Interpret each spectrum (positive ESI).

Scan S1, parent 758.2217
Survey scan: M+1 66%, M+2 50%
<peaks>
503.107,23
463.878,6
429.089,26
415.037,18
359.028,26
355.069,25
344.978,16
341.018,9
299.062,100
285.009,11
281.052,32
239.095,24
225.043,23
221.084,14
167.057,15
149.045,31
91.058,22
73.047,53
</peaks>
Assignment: Fragments with one fitting formula: 167.057 C6H7N4O2+, 149.045 C5H9O5+. Formula: undetermined. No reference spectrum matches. RT = 19 s Energy setting: 30.

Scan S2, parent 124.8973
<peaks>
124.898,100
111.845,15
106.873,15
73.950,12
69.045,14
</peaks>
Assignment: Reads as inorganic or metal-containing ion. Confidence 0.65. RT = 11 s Energy setting: 30.

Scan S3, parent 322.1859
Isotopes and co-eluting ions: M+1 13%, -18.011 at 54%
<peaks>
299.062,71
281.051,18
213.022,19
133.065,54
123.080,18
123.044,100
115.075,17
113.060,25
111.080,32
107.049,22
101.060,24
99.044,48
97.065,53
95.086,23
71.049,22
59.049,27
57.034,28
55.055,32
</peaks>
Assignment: Fragments with one fitting formula: 115.075 C6H11O2+, 113.060 C6H9O2+, 111.080 C7H11O+, 107.049 C7H7O+, 101.060 C5H9O2+, 99.044 C5H7O2+, 97.065 C6H9O+, 95.086 C7H11+, 71.049 C4H7O+, 59.049 C3H7O+, 57.034 C3H5O+, 55.055 C4H7+. Formula: undetermined. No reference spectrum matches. RT = 80 s Energy setting: 30.

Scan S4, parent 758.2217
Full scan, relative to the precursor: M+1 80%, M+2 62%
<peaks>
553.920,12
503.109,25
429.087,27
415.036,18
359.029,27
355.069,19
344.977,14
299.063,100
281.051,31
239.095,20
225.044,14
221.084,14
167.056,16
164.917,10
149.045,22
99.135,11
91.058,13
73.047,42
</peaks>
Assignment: Fragments with one fitting formula: 167.056 C6H7N4O2+, 149.045 C5H9O5+. Formula: undetermined. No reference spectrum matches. RT = 50 s Energy setting: 30.

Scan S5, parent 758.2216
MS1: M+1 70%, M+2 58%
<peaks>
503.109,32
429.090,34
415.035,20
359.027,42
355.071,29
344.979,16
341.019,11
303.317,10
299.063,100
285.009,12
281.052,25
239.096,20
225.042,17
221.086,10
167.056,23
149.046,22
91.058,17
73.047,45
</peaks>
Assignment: Fragments with one fitting formula: 167.056 C6H7N4O2+, 149.046 C6H5N4O+. Formula: undetermined. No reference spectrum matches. RT = 23 s Energy setting: 30.

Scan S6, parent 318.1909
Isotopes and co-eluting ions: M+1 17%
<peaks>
209.833,44
141.029,22
113.059,100 C6H9O2+
111.081,30 C7H11O+
97.065,60 C6H9O+
95.049,24 C6H7O+
69.070,29 C5H9+
55.054,30 C4H7+
51.057,16
</peaks>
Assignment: Likely formula C15H24O6 ([M+NH4]+, ion C15H28NO6+). This scan alone may not settle the call. Confidence 0.80. RT = 73 s Energy setting: 30.

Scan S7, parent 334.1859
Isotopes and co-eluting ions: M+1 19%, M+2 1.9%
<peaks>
334.186,14 C15H28NO7+ precursor
255.066,64
169.086,24 C9H13O3+
131.070,25 C6H11O3+
123.080,19 C8H11O+
115.075,37 C6H11O2+
113.060,47 C6H9O2+
111.080,20 C7H11O+
111.044,15 C6H7O2+
109.065,26 C7H9O+
101.060,46 C5H9O2+
99.044,36 C5H7O2+
97.065,100 C6H9O+
95.086,18 C7H11+
69.070,27 C5H9+
59.049,18 C3H7O+
57.034,21 C3H5O+
55.055,18 C4H7+
</peaks>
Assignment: Likely formula C15H24O7 ([M+NH4]+, ion C15H28NO7+). Confidence 0.90. RT = 80 s Energy setting: 30.
Possible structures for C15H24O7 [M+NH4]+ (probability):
- CC1(C)OCC(C2OC(C)(C)OC2C2OC(C)(C)OC2=O)O1 0.11
- other 0.89

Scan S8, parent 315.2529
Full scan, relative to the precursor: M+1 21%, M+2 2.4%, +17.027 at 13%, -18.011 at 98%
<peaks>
297.243,27 C18H33O3+ (loss of H2O)
279.232,100 C18H31O2+ (loss of 2 H2O)
261.221,31 C18H29O+ (loss of 3 H2O)
243.211,15 C18H27+ (loss of H8O4)
161.133,12 C12H17+
147.117,10 C11H15+
135.117,15 C10H15+
123.117,19 C9H15+
121.101,16 C9H13+
109.101,38 C8H13+
107.086,12 C8H11+
97.102,9 C7H13+
95.086,52 C7H11+
93.070,11 C7H9+
83.086,11 C6H11+
81.070,56 C6H9+
69.070,16 C5H9+
67.054,34 C5H7+
</peaks>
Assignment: Likely formula C18H34O4 ([M+H]+, ion C18H35O4+). Confidence 0.80. RT = 81 s Energy setting: 30.
Possible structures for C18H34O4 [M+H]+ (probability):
- 18-hydroxy-(9,10)-epoxy-octadecanoate, O=C(O)CCCCCCCC1OC1CCCCCCCCO 0.10
- other 0.90

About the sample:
Mass spectrometer: Thermo Q Exactive HF hybrid Orbitrap
This injection: run type: pooled QC; material: Feces; chromatography: HILIC; XBridge BEH Amide (100 x 2.1mm,2.5um)
Data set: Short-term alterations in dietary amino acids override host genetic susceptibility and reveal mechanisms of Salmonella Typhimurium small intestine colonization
